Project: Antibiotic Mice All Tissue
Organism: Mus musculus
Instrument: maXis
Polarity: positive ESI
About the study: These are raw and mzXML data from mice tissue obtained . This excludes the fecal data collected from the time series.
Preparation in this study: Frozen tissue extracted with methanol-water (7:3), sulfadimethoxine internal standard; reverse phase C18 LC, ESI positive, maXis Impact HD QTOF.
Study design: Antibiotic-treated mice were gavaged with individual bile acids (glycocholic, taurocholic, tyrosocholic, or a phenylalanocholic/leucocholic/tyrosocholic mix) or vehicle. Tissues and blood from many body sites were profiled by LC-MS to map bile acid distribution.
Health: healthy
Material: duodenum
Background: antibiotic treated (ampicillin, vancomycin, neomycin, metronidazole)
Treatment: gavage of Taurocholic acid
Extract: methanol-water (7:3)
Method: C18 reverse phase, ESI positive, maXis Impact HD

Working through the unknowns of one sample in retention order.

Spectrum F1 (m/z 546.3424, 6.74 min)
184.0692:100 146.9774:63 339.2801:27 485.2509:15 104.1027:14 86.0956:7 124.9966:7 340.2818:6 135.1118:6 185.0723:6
Small ions: 135.1118 C5H15N2O2+, 86.0956 C5H12N+.

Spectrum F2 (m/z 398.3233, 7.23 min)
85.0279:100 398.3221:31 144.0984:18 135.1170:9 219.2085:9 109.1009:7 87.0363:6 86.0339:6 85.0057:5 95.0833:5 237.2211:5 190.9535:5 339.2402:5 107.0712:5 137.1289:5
The ion is C23H44NO4+. This scan alone may not settle the call.
Annotated peaks: 398.3221: C23H44NO4+ (precursor); 237.2211: C16H29O+; 135.1170: C10H15+; 109.1009: C8H13+; 85.0279: C4H5O2+

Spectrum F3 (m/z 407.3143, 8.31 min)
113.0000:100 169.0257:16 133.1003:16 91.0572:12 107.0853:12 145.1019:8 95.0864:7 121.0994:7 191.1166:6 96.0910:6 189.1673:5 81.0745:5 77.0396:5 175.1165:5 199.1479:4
Small ions: 145.1019 C11H13+, 133.1003 C10H13+, 107.0853 C8H11+, 95.0864 C7H11+.
